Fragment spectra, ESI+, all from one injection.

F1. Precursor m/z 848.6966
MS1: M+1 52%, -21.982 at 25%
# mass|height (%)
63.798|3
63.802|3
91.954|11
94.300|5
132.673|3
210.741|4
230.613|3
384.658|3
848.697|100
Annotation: Composition C49H95NNaO8+; not identified further. Another ion of the same compound would help confirm this. Retention 1054 s. Energy setting: 27.5.

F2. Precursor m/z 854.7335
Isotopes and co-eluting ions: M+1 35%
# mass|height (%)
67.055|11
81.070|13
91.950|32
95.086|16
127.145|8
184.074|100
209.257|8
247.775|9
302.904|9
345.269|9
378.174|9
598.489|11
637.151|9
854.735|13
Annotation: Low-mass fragments fit 95.086 C7H11+, 81.070 C6H9+, 67.055 C5H7+. Retention 1056 s. Energy setting: 27.5.

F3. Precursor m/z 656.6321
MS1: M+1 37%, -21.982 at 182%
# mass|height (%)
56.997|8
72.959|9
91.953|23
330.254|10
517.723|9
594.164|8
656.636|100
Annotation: Composition C42H83NNaO2+; not identified further. Another ion of the same compound would help confirm this. Retention 1059 s. Energy setting: 27.5.

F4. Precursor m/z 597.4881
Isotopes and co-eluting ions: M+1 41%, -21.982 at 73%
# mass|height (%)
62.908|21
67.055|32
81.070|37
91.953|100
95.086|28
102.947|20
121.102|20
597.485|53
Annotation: Tentative composition C39H65O4+. Retention 1059 s. Energy setting: 27.5.

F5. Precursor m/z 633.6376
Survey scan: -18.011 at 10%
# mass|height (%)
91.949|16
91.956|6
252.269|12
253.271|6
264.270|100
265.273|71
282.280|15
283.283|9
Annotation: Probably Cer 42:1;O2, C42H83NO3, as [M+H-H2O]+. The selected precursor is its M+1 isotope peak. (p = 0.74). Retention 1067 s. Energy setting: 27.5.

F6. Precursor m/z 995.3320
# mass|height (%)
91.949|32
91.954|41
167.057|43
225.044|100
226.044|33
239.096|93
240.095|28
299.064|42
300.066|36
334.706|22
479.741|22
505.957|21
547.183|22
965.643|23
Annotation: Reads as siloxane background ion. This scan alone may not settle the call. (p = 0.93). Retention 1068 s. Energy setting: 27.5.

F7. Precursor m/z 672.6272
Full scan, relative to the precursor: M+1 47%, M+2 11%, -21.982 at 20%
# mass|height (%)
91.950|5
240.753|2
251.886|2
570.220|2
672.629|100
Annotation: Reads as inorganic or metal-containing ion. (p = 0.65). Retention 1068 s. Energy setting: 27.5.

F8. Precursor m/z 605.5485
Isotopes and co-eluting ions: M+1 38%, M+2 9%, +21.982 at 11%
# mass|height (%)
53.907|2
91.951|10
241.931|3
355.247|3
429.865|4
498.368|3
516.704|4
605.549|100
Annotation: Reads as inorganic or metal-containing ion. (p = 0.65). Retention 1069 s. Energy setting: 27.5.

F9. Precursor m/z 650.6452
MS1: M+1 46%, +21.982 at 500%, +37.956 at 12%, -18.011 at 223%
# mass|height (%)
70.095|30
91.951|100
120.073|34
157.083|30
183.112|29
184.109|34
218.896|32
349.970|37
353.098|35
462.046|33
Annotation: Tentative composition C42H84NO3+. This scan alone may not settle the call. Some main peaks are unassigned, so the spectrum may be mixed. Retention 1069 s. Energy setting: 27.5.

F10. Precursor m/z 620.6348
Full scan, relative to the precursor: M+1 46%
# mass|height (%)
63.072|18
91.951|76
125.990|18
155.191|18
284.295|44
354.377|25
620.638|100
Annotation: Tentative composition C41H82NO2+. This scan alone may not settle the call. Retention 1069 s. Energy setting: 27.5.

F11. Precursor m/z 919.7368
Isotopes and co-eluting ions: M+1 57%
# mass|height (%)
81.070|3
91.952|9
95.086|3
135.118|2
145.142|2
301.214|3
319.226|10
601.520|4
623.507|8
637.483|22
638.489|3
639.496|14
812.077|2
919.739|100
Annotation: Ion C57H100NaO7+, likely [M+Na]+ of C57H100O7; structure open. Class: Glycerolipids. (p = 0.92). Retention 1070 s. Energy setting: 27.5.
Fragment ions: 919.739 C57H100NaO7+ precursor; 301.214 C18H30NaO2+; 135.118 C10H15+; 95.086 C7H11+; 81.070 C6H9+

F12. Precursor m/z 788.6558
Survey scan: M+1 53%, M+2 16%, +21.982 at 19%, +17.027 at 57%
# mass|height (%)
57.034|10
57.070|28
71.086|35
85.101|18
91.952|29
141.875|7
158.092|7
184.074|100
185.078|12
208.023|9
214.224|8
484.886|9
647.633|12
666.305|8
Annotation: Composition C45H91NO7P+; not identified further. Class: Glycerophospholipids. This scan alone may not settle the call. (p = 0.92). Retention 1071 s. Energy setting: 27.5.
Fragment ions: 647.633 C43H83O3+; 184.074 C5H15NO4P+; 85.101 C6H13+; 71.086 C5H11+; 57.070 C4H9+; 57.034 C3H5O+

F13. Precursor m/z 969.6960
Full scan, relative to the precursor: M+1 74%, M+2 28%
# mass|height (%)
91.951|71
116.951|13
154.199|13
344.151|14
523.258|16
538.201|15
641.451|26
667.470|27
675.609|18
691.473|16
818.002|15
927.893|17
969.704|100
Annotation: Composition C63H94NaO6+; not identified further. Another ion of the same compound would help confirm this. Retention 1074 s. Energy setting: 27.5.

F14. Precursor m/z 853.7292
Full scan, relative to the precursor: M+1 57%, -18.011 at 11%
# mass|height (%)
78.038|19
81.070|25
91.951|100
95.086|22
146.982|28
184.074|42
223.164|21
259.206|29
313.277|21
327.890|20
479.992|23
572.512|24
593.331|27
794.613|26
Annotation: Low-mass fragments fit 95.086 C7H11+, 81.070 C6H9+. Retention 1076 s. Energy setting: 27.5.

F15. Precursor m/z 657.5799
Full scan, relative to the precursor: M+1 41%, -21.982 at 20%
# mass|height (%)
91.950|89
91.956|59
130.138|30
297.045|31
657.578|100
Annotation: Reads as inorganic or metal-containing ion. (p = 0.65). Retention 1077 s. Energy setting: 27.5.

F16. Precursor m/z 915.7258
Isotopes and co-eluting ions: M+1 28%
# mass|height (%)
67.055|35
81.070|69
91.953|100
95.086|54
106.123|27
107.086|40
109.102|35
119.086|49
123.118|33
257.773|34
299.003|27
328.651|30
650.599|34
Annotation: Tentative composition C59H96NO6+. Class: Glycerolipids. The selected precursor is its M+1 isotope peak. (p = 0.85). Retention 1077 s. Energy setting: 27.5.

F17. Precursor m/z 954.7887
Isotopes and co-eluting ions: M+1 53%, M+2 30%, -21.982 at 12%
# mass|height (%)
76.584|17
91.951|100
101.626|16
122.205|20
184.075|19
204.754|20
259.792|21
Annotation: Tentative composition C56H109NO8P+. Some main peaks are unassigned, so the spectrum may be mixed. Retention 1078 s. Energy setting: 27.5.

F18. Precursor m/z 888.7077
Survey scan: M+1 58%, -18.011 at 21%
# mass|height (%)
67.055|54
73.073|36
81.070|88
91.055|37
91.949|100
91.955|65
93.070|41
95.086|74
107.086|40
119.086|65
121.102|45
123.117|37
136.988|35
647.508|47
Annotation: Tentative composition C57H94NO6+. This scan alone may not settle the call. (p = 0.71). Retention 1079 s. Energy setting: 27.5.
Fragment ions: 647.508 C43H67O4+; 123.117 C9H15+; 121.102 C9H13+; 119.086 C9H11+; 107.086 C8H11+; 95.086 C7H11+; 93.070 C7H9+; 91.055 C7H7+; 81.070 C6H9+; 67.055 C5H7+

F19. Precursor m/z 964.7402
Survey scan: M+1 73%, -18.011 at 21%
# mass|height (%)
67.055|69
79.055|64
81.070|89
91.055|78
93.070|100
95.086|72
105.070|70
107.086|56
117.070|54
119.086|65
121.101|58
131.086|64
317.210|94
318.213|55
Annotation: Tentative composition C63H98NO6+. Class: Glycerolipids. (p = 0.89). Retention 1080 s. Energy setting: 27.5.
Fragment ions: 317.210 C20H29O3+; 131.086 C10H11+; 121.101 C9H13+; 119.086 C9H11+; 117.070 C9H9+; 107.086 C8H11+; 105.070 C8H9+; 95.086 C7H11+; 93.070 C7H9+; 91.055 C7H7+; 81.070 C6H9+; 79.055 C6H7+; 67.055 C5H7+

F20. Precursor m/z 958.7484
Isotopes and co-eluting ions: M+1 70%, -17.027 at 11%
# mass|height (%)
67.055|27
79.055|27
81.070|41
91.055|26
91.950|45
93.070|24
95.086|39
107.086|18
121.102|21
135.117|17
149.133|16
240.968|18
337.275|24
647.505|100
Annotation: Low-mass fragments fit 149.133 C11H17+, 135.117 C10H15+, 121.102 C9H13+, 107.086 C8H11+, 95.086 C7H11+, 93.070 C7H9+, 91.055 C7H7+, 81.070 C6H9+, 79.055 C6H7+, 67.055 C5H7+. Often a marker: 91.055 (benzyl or tropylium); isomers are possible. Retention 1081 s. Energy setting: 27.5.

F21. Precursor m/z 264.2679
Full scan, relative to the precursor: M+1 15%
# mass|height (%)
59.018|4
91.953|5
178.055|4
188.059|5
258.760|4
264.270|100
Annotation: Tentative composition C18H34N+. Possibly formed in the source. Retention 1081 s. Energy setting: 27.5.

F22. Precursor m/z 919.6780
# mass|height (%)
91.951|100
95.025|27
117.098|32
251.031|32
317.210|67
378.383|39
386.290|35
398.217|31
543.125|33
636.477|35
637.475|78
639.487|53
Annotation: Tentative composition C59H92NaO6+. Another ion of the same compound would help confirm this. The spectrum may be mixed. Retention 1083 s. Energy setting: 27.5.

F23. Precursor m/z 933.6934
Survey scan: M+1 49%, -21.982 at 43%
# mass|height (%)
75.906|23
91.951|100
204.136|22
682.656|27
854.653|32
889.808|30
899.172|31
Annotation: Tentative composition C55H99KNaO7+. Another ion of the same compound would help confirm this. Some main peaks are unassigned, so the spectrum may be mixed. Retention 1083 s. Energy setting: 27.5.

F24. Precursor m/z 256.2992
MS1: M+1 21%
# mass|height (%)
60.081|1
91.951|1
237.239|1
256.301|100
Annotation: Composition C17H38N+; not identified further. Retention 1083 s. Energy setting: 27.5.

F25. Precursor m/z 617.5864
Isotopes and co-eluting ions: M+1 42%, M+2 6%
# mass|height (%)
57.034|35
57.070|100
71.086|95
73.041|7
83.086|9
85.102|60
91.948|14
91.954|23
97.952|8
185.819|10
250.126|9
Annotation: Candidate ion formulas, none certain: C41H77O3+, score 0.77. If right, neutral C41H76O3, [M+H]+. Assuming C41H77O3+: main product ions: 85.102 C6H13+, 83.086 C6H11+, 71.086 C5H11+, 57.070 C4H9+, 57.034 C3H5O+. Retention 1087 s. Energy setting: 27.5.

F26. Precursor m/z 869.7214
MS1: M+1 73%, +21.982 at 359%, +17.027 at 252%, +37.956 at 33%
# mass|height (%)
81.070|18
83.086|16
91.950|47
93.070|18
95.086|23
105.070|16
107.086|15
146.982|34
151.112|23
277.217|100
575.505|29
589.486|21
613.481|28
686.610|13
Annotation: Tentative composition C53H98NaO7+. Retention 1089 s. Energy setting: 27.5.
Fragment ions: 613.481 C37H66NaO5+; 277.217 C18H29O2+; 151.112 C10H15O+; 107.086 C8H11+; 105.070 C8H9+; 95.086 C7H11+; 93.070 C7H9+; 83.086 C6H11+; 81.070 C6H9+

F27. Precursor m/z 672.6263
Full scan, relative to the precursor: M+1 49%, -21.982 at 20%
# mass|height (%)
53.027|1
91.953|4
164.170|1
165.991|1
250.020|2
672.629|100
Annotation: Tentative composition C42H83NNaO3+. Another ion of the same compound would help confirm this. Retention 1090 s. Energy setting: 27.5.

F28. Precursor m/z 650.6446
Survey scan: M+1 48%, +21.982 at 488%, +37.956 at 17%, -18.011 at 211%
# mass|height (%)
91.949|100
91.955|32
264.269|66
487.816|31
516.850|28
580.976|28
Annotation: Tentative composition C42H84NO3+. This scan alone may not settle the call. Some main peaks are unassigned, so the spectrum may be mixed. Retention 1090 s. Energy setting: 27.5.

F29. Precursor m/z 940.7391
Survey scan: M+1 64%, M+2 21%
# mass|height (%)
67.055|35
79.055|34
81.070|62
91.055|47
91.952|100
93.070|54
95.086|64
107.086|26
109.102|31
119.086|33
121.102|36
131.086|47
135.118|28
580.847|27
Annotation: Composition C61H98NO6+; not identified further. (p = 0.92). Retention 1090 s. Energy setting: 27.5.
Fragment ions: 135.118 C10H15+; 131.086 C10H11+; 121.102 C9H13+; 119.086 C9H11+; 109.102 C8H13+; 107.086 C8H11+; 95.086 C7H11+; 93.070 C7H9+; 91.055 C7H7+; 81.070 C6H9+; 79.055 C6H7+; 67.055 C5H7+

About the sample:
Source: Mus musculus
Acquired on: Thermo Q Exactive Orbitrap
Medium: control diet
Material: blood plasma
Treatment: dimethyl fumarate
Sample: diet: ctrl
Study: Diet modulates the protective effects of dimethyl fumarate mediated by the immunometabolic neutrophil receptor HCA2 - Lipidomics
